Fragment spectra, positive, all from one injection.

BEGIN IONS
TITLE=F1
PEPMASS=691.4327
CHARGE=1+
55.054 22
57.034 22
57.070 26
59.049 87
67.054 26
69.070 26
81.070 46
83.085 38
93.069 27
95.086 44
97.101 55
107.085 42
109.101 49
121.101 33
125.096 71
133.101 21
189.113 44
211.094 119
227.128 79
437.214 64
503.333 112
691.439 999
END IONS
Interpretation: Low-mass fragments fit 109.101 C8H13+, 107.085 C8H11+, 97.101 C7H13+, 95.086 C7H11+, 93.069 C7H9+, 83.085 C6H11+, 81.070 C6H9+, 59.049 C3H7O+. tR 8.7 min.

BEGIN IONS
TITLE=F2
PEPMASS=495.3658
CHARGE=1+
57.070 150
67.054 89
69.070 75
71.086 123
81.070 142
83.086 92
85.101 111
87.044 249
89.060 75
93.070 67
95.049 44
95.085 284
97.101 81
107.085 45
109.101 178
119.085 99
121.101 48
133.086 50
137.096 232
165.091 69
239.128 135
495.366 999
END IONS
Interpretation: Ion formula probably C27H52NaO6+. tR 8.7 min.

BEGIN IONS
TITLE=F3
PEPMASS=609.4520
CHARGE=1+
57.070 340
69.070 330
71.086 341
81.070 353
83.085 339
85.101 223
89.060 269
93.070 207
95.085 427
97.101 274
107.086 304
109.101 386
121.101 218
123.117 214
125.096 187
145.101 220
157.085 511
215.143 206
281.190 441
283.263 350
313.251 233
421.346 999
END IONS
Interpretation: Ion formula probably C39H61O5+. Another ion of the same compound would help confirm this. Estimated probability 0.70. tR 8.7 min.

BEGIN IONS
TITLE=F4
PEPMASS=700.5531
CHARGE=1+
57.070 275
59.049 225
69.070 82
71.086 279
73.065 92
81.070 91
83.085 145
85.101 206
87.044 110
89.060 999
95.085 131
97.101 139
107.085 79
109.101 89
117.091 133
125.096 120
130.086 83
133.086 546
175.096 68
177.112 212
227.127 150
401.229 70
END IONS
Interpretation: Ion formula probably C36H78NO11+. Estimated probability 0.77. tR 8.7 min.
Ranked candidates for C36H74O11 [M+NH4]+: CCCCCCCCCCCCCCCCOCCOCCOCCOCCOCCOCCOCCOCCOCCOCCO: 0.04; CCCCCCCCCCCCOCC(C)OCC(C)OCC(C)OCC(C)OCCOCCOCCOCCOCCOCCO: 0.04; CCCCCCCCCCCCCCOCC(C)OCC(C)OCCOCCOCCOCCOCCOCCOCCOCCO (in silico): 0.03; something else: 0.89

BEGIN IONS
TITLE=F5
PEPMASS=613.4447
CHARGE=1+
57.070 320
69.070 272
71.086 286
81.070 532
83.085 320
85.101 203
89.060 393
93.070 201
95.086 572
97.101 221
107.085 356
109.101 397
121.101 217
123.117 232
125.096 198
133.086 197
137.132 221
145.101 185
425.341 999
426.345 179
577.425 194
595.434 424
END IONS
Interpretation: Precursor loses H2O to 595.434, 2 H2O to 577.425. Ion formula probably C38H61O6+. Another ion of the same compound would help confirm this. Estimated probability 0.58. tR 8.8 min.

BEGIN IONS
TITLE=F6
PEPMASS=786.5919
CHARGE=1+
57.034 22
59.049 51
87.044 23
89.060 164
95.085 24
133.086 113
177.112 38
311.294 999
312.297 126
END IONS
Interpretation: Fragments: 311.294 C20H39O2+, 89.060 C4H9O2+. Tentatively CCCCCCCCCCCCCCCCCC(=O)OCCOCCOCCOCCOCCOCCOCCOCCOCCOCCOCCO or a related isomer (C40H80O13, [M+NH4]+). Estimated probability 0.68. tR 8.9 min.
Ranked candidates for C40H80O13 [M+NH4]+: CCCCCCCCCCCCCCCCCC(=O)OCCOCCOCCOCCOCCOCCOCCOCCOCCOCCOCCO: 0.68; something else: 0.32

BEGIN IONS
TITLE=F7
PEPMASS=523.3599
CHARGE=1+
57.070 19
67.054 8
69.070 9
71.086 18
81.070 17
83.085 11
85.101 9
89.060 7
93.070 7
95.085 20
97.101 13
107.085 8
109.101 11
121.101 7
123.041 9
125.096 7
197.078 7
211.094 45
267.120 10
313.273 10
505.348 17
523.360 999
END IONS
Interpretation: Precursor loses H2O to 505.348. Fragments: 505.348 C28H50NaO6+, 211.094 C9H16NaO4+, 95.085 C7H11+, 81.070 C6H9+, 71.086 C5H11+, 57.070 C4H9+. Ion formula probably C28H52NaO7+. tR 8.7 min.

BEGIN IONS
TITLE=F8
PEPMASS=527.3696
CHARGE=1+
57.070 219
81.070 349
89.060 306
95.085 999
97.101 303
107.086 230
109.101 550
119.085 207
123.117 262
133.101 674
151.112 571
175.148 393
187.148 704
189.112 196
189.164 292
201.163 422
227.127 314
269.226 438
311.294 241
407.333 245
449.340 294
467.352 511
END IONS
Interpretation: Low-mass fragments fit 151.112 C10H15O+, 133.101 C10H13+, 123.117 C9H15+, 109.101 C8H13+, 97.101 C7H13+, 95.085 C7H11+, 89.060 C4H9O2+, 81.070 C6H9+. tR 8.7 min.

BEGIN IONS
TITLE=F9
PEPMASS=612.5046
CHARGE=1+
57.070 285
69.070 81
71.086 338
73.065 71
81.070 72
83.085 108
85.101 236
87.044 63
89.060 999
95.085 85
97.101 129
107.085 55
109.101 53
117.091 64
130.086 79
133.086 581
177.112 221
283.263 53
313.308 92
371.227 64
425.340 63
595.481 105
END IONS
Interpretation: Ion C32H70NO9+, likely [M+NH4]+ of C32H66O9; structure open. Estimated probability 0.83. tR 8.7 min.
Ranked candidates for C32H66O9 [M+NH4]+: CCCCCCCCCCCCCCCCOCCOCCOCCOCCOCCOCCOCCOCCO: 0.48; CCCCCCCCCCCCCCCCC(O)COCCOCCOCCOCCOCCOCCOCCO: 0.04; something else: 0.48

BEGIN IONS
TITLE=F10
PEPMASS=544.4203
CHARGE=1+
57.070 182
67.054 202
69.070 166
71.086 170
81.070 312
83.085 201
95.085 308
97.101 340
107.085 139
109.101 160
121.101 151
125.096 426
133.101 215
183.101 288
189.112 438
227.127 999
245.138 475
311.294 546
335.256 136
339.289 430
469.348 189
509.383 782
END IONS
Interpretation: Precursor loses H2O + NH3 to 509.383. Ion formula probably C30H58NO7+. tR 8.7 min.

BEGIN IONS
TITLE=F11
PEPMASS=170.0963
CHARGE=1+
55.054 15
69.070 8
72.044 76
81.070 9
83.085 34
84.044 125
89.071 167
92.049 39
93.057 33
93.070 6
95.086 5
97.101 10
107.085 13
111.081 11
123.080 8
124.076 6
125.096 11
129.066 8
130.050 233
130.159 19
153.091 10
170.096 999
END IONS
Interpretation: Precursor loses C6H6 to 92.049. Ion formula C12H12N+; adduct and structure open. tR 8.8 min.

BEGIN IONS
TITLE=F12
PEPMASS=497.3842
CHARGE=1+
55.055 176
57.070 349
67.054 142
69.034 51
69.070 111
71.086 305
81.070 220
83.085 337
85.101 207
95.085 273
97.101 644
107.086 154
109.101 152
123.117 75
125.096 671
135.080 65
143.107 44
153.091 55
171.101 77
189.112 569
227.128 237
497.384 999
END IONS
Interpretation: Ranked ion formulas (unconfirmed): C29H53O6+ (score 0.75, explains 100%). If right, neutral C29H52O6, [M+H]+. Under C29H53O6+: assigned ions: 189.112 C9H17O4+, 97.101 C7H13+. tR 8.9 min.

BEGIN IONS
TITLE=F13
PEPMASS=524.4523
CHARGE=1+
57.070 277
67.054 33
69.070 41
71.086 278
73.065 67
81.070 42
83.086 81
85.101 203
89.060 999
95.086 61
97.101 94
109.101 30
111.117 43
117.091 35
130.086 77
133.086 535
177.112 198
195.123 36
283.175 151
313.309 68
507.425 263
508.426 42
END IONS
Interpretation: Precursor loses NH3 to 507.425. Tentatively CCCCCCCCCCCCCCCCOCCOCCOCCOCCOCCOCCO or a related isomer (C28H58O7, [M+NH4]+). Likely class: Organooxygen compounds. Estimated probability 0.64. tR 8.8 min.
Ranked candidates for C28H58O7 [M+NH4]+: CCCCCCCCCCCCCCCCOCCOCCOCCOCCOCCOCCO: 0.64; something else: 0.36

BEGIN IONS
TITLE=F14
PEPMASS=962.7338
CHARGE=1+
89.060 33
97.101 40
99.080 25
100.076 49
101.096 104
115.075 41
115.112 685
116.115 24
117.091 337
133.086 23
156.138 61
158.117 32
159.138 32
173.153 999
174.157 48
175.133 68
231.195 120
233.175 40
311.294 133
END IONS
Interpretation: Ion formula probably C49H104NO16+. Estimated probability 0.50. tR 8.9 min.
Ranked candidates for C49H100O16 [M+NH4]+: CCCCOCC(C)OCC(C)OCC(C)OCC(C)OCC(C)OCC(C)OCC(C)OCC(C)OCC(C)OCC(C)OCC(C)OCC(C)OCC(C)OCC(C)OCC(C)O (in silico): 0.13; something else: 0.87

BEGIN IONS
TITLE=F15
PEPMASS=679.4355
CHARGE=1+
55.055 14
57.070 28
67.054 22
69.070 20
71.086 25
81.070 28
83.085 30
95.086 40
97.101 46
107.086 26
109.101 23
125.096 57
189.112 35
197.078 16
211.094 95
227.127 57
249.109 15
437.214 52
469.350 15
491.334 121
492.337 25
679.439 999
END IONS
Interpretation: Low-mass fragments fit 109.101 C8H13+, 107.086 C8H11+, 97.101 C7H13+, 95.086 C7H11+, 83.085 C6H11+, 81.070 C6H9+, 71.086 C5H11+, 57.070 C4H9+. tR 8.8 min.

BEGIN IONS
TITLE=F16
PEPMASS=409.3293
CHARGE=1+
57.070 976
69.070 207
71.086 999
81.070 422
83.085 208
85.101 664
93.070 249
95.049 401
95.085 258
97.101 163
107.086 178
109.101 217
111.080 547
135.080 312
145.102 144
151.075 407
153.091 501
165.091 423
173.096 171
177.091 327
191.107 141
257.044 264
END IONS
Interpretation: Low-mass fragments fit 135.080 C9H11O+, 111.080 C7H11O+, 95.085 C7H11+, 95.049 C6H7O+, 85.101 C6H13+, 81.070 C6H9+, 71.086 C5H11+, 57.070 C4H9+. tR 8.7 min.

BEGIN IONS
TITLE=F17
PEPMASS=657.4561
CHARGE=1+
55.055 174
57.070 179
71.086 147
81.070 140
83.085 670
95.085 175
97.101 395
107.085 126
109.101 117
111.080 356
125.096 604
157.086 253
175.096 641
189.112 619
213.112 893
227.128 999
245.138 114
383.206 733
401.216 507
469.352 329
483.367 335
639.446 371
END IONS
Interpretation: Precursor loses H2O to 639.446. Ion formula probably C36H65O10+. tR 8.9 min.

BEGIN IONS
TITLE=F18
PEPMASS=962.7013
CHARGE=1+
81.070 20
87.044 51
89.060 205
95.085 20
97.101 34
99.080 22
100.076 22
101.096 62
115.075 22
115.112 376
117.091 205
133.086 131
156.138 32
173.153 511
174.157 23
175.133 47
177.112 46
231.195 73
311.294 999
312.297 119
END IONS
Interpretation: Assigned ions: 311.294 C20H39O2+, 173.153 C10H21O2+. Ion formula probably C48H100NO17+. Estimated probability 0.69. tR 8.8 min.
Ranked candidates for C48H96O17 [M+NH4]+: CCCCCCCCCCCCCCCCCC(=O)OCCOCCOCCOCCOCCOCCOCCOCCOCCOCCOCCOCCOCCOCCOCCO (in silico): 0.19; something else: 0.81

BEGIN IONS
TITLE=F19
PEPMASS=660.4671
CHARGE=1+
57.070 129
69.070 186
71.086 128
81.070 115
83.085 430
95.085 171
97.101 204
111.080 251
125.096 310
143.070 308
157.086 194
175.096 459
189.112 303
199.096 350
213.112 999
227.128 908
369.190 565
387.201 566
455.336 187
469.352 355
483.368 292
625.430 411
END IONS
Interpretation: Precursor loses H2O + NH3 to 625.430. Ion formula probably C35H66NO10+. tR 8.8 min.

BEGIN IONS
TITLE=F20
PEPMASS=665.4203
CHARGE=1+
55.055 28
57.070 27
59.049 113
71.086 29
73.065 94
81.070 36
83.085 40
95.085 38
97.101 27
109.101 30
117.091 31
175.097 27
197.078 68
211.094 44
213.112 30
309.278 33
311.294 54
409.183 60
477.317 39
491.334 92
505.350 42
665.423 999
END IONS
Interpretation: Low-mass fragments fit 117.091 C6H13O2+, 109.101 C8H13+, 95.085 C7H11+, 83.085 C6H11+, 81.070 C6H9+, 73.065 C4H9O+, 71.086 C5H11+, 59.049 C3H7O+. Ranked ion formulas (unconfirmed): C35H62NaO10+ (score 0.15, explains 100%). tR 8.7 min.

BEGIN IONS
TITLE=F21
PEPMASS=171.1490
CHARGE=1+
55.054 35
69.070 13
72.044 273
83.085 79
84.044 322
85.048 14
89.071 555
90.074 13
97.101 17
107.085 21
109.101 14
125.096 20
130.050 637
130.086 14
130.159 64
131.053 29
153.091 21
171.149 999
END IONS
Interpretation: Ion C9H19N2O+, likely [M+H]+ of C9H18N2O; structure open. Estimated probability 0.91. tR 8.7 min.
Ranked candidates for C9H18N2O [M+H]+: 3-Cyclohexyl-1,1-dimethylurea, CN(C)C(=O)NC1CCCCC1: 0.14; something else: 0.86

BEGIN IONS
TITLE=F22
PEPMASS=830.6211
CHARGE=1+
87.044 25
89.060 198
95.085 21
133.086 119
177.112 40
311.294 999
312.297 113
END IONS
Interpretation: Likely CCCCCCCCCCCCCCCCCC(=O)OCCOCCOCCOCCOCCOCCOCCOCCOCCOCCOCCOCCO or a close isomer (C42H84O14, [M+NH4]+). Likely class: Fatty Acyls. Estimated probability 0.73. tR 8.9 min.
Ranked candidates for C42H84O14 [M+NH4]+: CCCCCCCCCCCCCCCCCC(=O)OCCOCCOCCOCCOCCOCCOCCOCCOCCOCCOCCOCCO: 0.73; something else: 0.27

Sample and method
Source given for the study: built environment
Mass spectrometer: Q Exactive
Study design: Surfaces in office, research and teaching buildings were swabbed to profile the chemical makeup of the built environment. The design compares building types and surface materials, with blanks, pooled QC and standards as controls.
Setting: research building
Material: metal surface swab
Extract: 50% ethanol
Surface location: water_fountain
Method: C18 positive ESI Q Exactive Plus
Project: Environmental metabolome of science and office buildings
